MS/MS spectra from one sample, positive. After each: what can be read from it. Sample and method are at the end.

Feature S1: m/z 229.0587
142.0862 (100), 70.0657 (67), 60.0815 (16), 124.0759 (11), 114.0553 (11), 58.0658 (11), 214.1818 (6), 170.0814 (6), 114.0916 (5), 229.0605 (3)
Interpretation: Small ions: 114.0553 C5H8NO2+, 70.0657 C4H8N+, 60.0815 C3H10N+, 58.0658 C3H8N+. Possible markers: 70.0657 (proline immonium). Candidate ion formulas, none certain: C7H14KN2O4+ (score 0.27, explains 88%). The spectrum may be mixed. Retention 282 s. CE 40.

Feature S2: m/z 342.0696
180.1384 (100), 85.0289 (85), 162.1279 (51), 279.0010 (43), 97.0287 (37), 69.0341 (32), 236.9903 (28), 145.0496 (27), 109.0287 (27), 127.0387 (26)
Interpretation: Small ions: 109.0287 C6H5O2+, 97.0287 C5H5O2+, 85.0289 C4H5O2+, 69.0341 C4H5O+. The spectrum may be mixed. Retention 286 s. CE 40.

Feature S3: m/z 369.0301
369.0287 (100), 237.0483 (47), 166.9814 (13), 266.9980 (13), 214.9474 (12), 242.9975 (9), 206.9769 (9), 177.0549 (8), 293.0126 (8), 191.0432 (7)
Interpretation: No annotation. The spectrum may be mixed. Retention 288 s. CE 40.

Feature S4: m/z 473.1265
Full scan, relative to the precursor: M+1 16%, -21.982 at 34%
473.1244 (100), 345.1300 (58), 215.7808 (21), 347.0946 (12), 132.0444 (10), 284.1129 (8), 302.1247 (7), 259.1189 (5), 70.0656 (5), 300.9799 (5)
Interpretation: Small ions: 70.0656 C4H8N+. Retention 292 s. CE 40.

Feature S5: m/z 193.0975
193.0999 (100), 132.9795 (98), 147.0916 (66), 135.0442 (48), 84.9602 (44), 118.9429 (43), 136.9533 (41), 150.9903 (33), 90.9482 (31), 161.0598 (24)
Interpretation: Mass differences fit CH2O2 to 147.0916. Small ions: 147.0916 C9H11N2+. The spectrum may be mixed. Retention 293 s. CE 40.

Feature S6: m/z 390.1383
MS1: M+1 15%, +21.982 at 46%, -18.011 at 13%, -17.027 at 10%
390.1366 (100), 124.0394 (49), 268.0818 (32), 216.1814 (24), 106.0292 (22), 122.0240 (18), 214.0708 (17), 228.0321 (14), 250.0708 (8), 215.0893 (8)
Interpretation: Small ions: 124.0394 C6H6NO2+. Retention 294 s. CE 40.

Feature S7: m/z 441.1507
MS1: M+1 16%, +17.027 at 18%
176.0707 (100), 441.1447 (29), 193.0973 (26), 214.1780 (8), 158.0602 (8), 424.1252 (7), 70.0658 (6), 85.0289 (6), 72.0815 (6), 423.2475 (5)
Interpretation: Candidate ion formulas, none certain: C19H25N2O10+ (score 0.87, explains 83%). The first would be C19H24N2O10 as [M+H]+. Under C19H25N2O10+: main product ions: 424.1252 C19H22NO10+, 193.0973 C10H13N2O2+, 176.0707 C10H10NO2+, 158.0602 C10H8NO+, 85.0289 C4H5O2+, 72.0815 C4H10N+, 70.0658 C4H8N+. Retention 296 s. CE 40.

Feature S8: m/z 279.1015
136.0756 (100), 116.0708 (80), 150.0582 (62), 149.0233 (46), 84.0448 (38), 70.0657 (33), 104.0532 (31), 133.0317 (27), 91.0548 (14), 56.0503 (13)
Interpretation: [M+H]+ of C10H18N2O5S; best candidate, uncertain: gamma-Glutamylmethionine, CSCCC(NC(=O)CCC(N)C(=O)O)C(=O)O. Class: Carboxylic acids and derivatives. The spectrum may be mixed. Retention 296 s. CE 40.
Candidates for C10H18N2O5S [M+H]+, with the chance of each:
  gamma-Glutamylmethionine, CSCCC(NC(=O)CCC(N)C(=O)O)C(=O)O: 58%
  not listed: 42%
Peak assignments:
  56.0503 = C3H6N+
  70.0657 = C4H8N+
  84.0448 = C4H6NO+
  91.0548 = C7H7+
  104.0532 = C4H10NS+
  116.0708 = C5H10NO2+
  133.0317 = C5H9O2S+
  136.0756 = C8H10NO+
  149.0233 = C8H5O3+
  150.0582 = C5H12NO2S+

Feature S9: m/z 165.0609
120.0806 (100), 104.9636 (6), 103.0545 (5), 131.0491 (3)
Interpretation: Small ions: 120.0806 C8H10N+, 103.0545 C8H7+. Possible markers: 120.0806 (phenylalanine immonium). The spectrum may be mixed. Retention 297 s. CE 40.

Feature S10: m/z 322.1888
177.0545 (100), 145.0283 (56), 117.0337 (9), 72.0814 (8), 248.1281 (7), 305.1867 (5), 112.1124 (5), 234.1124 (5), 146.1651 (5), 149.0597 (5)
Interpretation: Small ions: 146.1651 C7H20N3+, 112.1124 C7H14N+, 72.0814 C4H10N+. The spectrum may be mixed. Retention 297 s. CE 40.

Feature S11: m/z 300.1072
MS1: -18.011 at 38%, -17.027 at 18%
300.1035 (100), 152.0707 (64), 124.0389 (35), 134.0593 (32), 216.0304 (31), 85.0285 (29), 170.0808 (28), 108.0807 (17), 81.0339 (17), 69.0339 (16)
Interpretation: Small ions: 108.0807 C7H10N+, 85.0285 C4H5O2+, 81.0339 C5H5O+, 69.0339 C4H5O+. Retention 298 s. CE 40.

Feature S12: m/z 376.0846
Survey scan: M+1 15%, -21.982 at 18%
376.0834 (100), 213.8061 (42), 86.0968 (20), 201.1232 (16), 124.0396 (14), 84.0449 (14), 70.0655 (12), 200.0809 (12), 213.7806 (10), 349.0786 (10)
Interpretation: Small ions: 124.0396 C6H6NO2+, 86.0968 C5H12N+, 84.0449 C4H6NO+, 70.0655 C4H8N+. Possible markers: 86.0968 (leucine or isoleucine immonium), 84.0449 (glutamate or glutamine fragment), 70.0655 (proline immonium). Retention 299 s. CE 40.

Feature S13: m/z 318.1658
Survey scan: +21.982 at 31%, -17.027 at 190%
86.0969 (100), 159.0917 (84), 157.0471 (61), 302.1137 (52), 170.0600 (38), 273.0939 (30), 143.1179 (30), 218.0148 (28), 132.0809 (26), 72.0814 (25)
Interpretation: C13H24N3O6+; most likely C13H23N3O6 as [M+H]+. No structure assigned. This spectrum alone may not be enough to confirm it. Retention 299 s. CE 40.
Peak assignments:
  72.0814 = C4H10N+
  86.0969 = C5H12N+
  132.0809 = C9H10N+
  143.1179 = C7H15N2O+
  159.0917 = C10H11N2+
  170.0600 = C11H8NO+

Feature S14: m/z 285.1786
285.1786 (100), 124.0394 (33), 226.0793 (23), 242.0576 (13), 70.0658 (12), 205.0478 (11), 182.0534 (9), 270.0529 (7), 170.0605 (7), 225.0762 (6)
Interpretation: Small ions: 70.0658 C4H8N+. Possible markers: 70.0658 (proline immonium). The spectrum may be mixed. Retention 299 s. CE 40.

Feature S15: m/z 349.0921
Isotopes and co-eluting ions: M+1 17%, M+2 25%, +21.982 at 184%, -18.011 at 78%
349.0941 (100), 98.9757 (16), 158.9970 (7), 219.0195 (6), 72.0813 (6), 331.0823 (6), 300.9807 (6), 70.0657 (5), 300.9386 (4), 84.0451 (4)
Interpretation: Mass differences fit H2O to 331.0823. Candidate ion formulas, none certain: C9H23N2O8P2+ (score 0.82, explains 85%). The first would be C9H22N2O8P2 as [M+H]+. Under C9H23N2O8P2+: assigned ions: 331.0823 C9H21N2O7P2+, 219.0195 C4H13O6P2+, 158.9970 C2H9O4P2+, 84.0451 C4H6NO+, 72.0813 C4H10N+, 70.0657 C4H8N+. Retention 300 s. CE 40.

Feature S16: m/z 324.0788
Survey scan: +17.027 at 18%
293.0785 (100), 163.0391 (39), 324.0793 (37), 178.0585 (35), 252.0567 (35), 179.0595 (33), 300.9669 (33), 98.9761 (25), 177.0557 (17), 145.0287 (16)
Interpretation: Not annotated. Retention 300 s. CE 40.

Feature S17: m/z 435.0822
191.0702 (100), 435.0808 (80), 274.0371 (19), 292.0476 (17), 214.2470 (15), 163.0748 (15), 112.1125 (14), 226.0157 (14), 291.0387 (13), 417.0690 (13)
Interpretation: Small ions: 112.1125 C7H14N+. The spectrum may be mixed. Retention 303 s. CE 40.

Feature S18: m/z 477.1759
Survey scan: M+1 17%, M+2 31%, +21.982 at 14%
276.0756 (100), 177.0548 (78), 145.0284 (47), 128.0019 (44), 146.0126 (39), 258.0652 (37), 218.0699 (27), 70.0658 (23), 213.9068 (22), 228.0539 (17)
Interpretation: Small ions: 70.0658 C4H8N+. Possible markers: 70.0658 (proline immonium). Retention 305 s. CE 40.

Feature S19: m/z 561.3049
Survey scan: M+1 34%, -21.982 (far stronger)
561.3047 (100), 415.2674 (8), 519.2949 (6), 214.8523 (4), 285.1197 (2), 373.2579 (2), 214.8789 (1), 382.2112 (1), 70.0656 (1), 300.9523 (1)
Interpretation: The ion is C30H42N4NaO5+. Another ion of the same compound would help confirm this. Retention 307 s. CE 40.

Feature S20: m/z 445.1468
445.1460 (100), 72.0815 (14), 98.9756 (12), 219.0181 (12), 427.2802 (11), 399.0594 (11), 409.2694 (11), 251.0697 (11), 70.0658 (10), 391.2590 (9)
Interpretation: Small ions: 72.0815 C4H10N+, 70.0658 C4H8N+. Possible markers: 70.0658 (proline immonium). The spectrum may be mixed. Retention 308 s. CE 40.

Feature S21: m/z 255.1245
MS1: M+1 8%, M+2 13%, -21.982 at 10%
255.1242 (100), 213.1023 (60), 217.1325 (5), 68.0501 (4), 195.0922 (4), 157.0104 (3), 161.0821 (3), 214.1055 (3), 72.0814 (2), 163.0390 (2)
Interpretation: Ion formula probably C14H15N4O+. Another ion of the same compound would help confirm this. Retention 309 s. CE 40.
Peak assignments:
  68.0501 = C4H6N+
  72.0814 = C4H10N+
  161.0821 = C8H9N4+ (loss of C6H6O)
  195.0922 = C13H11N2+ (loss of CH4N2O)
  213.1023 = C13H13N2O+ (loss of CH2N2)
  255.1242 = precursor

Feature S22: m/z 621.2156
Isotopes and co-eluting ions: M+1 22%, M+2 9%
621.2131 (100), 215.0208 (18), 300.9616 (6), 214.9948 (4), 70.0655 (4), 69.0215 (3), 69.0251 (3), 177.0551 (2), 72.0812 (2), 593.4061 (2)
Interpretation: Small ions: 72.0812 C4H10N+, 70.0655 C4H8N+. Possible markers: 70.0655 (proline immonium). Retention 312 s. CE 40.

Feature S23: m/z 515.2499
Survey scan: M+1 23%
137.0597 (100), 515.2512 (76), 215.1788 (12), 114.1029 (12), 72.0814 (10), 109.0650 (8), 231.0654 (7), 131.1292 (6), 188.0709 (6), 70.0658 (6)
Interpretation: Small ions: 131.1292 C5H15N4+, 114.1029 C5H12N3+, 109.0650 C7H9O+, 72.0814 C4H10N+, 70.0658 C4H8N+. Candidate ion formulas, none certain: C26H35N4O7+ (score 0.12, explains 90%). Retention 313 s. CE 40.

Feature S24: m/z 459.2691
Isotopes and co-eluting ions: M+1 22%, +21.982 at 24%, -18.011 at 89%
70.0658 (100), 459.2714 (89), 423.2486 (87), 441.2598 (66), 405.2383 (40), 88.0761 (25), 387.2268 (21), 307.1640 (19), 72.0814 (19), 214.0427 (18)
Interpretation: Mass differences fit H2O to 441.2598, 2 H2O to 423.2486, 3 H2O to 405.2383. Candidate ion formulas, none certain: C22H39N2O8+ (score 0.58, explains 89%). The first would be C22H38N2O8 as [M+H]+. Under C22H39N2O8+: peaks explained: 441.2598 C22H37N2O7+, 423.2486 C22H35N2O6+, 405.2383 C22H33N2O5+, 88.0761 C4H10NO+, 72.0814 C4H10N+, 70.0658 C4H8N+. Retention 314 s. CE 40.

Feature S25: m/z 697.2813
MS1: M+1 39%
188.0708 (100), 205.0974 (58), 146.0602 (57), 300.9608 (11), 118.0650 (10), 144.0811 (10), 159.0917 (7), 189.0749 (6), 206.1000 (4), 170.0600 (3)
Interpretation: Small ions: 159.0917 C10H11N2+, 144.0811 C10H10N+, 118.0650 C8H8N+. Retention 315 s. CE 40.

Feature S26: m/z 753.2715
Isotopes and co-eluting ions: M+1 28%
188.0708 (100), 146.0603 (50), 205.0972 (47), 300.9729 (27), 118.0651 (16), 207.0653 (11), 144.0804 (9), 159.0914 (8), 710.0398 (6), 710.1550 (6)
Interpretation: Small ions: 118.0651 C8H8N+. Retention 316 s. CE 40.

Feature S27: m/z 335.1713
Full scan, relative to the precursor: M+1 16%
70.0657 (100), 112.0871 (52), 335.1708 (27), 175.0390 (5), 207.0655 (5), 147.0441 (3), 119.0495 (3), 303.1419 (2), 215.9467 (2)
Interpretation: Ion formula probably C16H23N4O4+. Retention 317 s. CE 40.
Peak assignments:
  70.0657 = C4H8N+
  112.0871 = C5H10N3+
  175.0390 = C10H7O3+
  207.0655 = C11H11O4+
  335.1708 = precursor

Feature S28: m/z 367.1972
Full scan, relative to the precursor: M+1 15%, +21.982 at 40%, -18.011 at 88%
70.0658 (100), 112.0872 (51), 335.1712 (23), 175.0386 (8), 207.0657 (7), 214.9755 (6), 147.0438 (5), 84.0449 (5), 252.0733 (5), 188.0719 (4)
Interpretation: Mass differences fit CH4O to 335.1712. Small ions: 112.0872 C5H10N3+, 70.0658 C4H8N+. Possible markers: 70.0658 (proline immonium). Candidate ion formulas, none certain: C17H27N4O5+ (score 0.38, explains 82%). Retention 317 s. CE 40.

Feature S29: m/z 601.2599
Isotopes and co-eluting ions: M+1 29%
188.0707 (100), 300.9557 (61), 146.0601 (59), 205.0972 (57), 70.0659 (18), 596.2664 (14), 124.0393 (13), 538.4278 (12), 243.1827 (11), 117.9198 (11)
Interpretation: Small ions: 124.0393 C6H6NO2+, 70.0659 C4H8N+. Possible markers: 70.0659 (proline immonium). Retention 317 s. CE 40.

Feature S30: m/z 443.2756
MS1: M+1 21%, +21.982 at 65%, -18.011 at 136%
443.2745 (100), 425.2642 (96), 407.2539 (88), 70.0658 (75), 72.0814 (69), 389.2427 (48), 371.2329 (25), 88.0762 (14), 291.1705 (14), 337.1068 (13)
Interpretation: Ion formula probably C22H39N2O7+. Another ion of the same compound would help confirm this. Retention 319 s. CE 40.
Peak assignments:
  70.0658 = C4H8N+
  72.0814 = C4H10N+
  88.0762 = C4H10NO+
  371.2329 = C22H31N2O3+ (loss of H8O4)
  407.2539 = C22H35N2O5+ (loss of 2 H2O)
  425.2642 = C22H37N2O6+ (loss of H2O)
  443.2745 = precursor

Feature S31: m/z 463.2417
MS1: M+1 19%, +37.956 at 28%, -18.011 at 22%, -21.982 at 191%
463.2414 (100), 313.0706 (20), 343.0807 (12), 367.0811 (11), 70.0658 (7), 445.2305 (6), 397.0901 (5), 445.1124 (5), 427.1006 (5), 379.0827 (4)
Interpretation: Small ions: 70.0658 C4H8N+. Possible markers: 70.0658 (proline immonium). Retention 319 s. CE 40.

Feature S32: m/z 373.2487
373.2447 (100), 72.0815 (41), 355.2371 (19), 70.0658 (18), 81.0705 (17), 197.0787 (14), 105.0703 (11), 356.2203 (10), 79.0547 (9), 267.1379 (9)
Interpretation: Small ions: 105.0703 C8H9+, 81.0705 C6H9+, 79.0547 C6H7+, 72.0815 C4H10N+, 70.0658 C4H8N+. Possible markers: 70.0658 (proline immonium). The spectrum may be mixed. Retention 323 s. CE 40.

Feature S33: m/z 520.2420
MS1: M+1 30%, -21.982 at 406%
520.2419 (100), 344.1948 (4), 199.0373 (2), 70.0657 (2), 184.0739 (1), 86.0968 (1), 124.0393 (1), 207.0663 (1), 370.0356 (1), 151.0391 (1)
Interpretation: Small ions: 124.0393 C6H6NO2+, 86.0968 C5H12N+, 70.0657 C4H8N+. Possible markers: 70.0657 (proline immonium). Candidate ion formulas, none certain: C27H35N3NaO6+ (score 0.16, explains 83%). Retention 323 s. CE 40.

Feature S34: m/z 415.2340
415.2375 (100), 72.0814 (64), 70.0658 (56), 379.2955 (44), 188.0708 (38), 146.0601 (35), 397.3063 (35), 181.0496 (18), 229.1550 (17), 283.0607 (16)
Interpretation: Small ions: 72.0814 C4H10N+, 70.0658 C4H8N+. Possible markers: 70.0658 (proline immonium). The spectrum may be mixed. Retention 324 s. CE 40.

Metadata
Source: Triticum aestivum
Acquired on: Thermo Q Exactive HF-X Orbitrap
Extract: 80% methanol
Strain: Zhoumai 22
Method: positive polarity, C18
Material: grain
Run details: cultivar: ZM22; sample source: wheat grains
Project: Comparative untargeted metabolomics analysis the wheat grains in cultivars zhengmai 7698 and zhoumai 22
